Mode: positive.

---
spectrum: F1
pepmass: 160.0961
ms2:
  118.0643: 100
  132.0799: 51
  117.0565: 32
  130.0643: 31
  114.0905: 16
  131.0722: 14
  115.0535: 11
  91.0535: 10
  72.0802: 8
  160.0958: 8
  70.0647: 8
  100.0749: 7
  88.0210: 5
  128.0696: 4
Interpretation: Best ion formula, uncertain: C7H14NO3+. Another ion of the same compound would help confirm this. Much of the strong signal is not assigned to this ion. RT 8.9 min.

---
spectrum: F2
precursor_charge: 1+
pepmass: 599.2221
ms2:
  423.1898: 100
  240.1218: 37  # C12H18NO4+
  100.0747: 33  # C5H10NO+
  283.1425: 31  # C17H19N2O2+
  222.0900: 29  # C15H12NO+
  599.2208: 14  # precursor
  196.0957: 8  # C10H14NO3+
  222.1118: 7  # C12H16NO3+
  210.0901: 5  # C14H12NO+
  196.0762: 4
  56.0490: 4
  423.1240: 4
  107.9657: 3
  80.9471: 3
Interpretation: C30H35N2O11+; most likely C30H34N2O11 as [M+H]+. No structure assigned. RT 10.6 min.
Candidates for C30H34N2O11 [M+H]+, with the chance of each: COc1cc(OC2OC(C(=O)O)C(O)C(O)C2O)ccc1OCCNCC(O)COc1cccc2[nH]c3ccccc3c12 (in silico) (0.05); COc1ccc(OC2OC(C(=O)O)C(O)C(O)C2O)cc1OCCNCC(O)COc1cccc2[nH]c3ccccc3c12 (in silico) (0.03); COc1ccc(O)cc1OCCNCC(COc1cccc2[nH]c3ccccc3c12)OC1OC(C(=O)O)C(O)C(O)C1O (in silico) (0.03); other (0.89)

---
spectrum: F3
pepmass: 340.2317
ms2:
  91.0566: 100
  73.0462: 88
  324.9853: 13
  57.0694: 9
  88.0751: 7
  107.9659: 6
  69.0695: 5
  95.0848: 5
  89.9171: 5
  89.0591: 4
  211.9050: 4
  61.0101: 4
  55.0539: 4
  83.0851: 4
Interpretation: By mass alone: 88.0751 C4H10NO+, 69.0695 C5H9+, 57.0694 C4H9+. No formula scored well. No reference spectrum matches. RT 11.6 min.

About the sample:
Source: Homo sapiens
MS platform: Orbitrap Fusion Lumos
Preparation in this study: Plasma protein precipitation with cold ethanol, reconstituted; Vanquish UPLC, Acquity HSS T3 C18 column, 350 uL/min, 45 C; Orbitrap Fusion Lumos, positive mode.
Group: suite 1 material C
Material: plasma (NIST RM 8231 suite)
Extract: cold ethanol protein precipitation
Method: C18 HSS T3, positive mode
Study: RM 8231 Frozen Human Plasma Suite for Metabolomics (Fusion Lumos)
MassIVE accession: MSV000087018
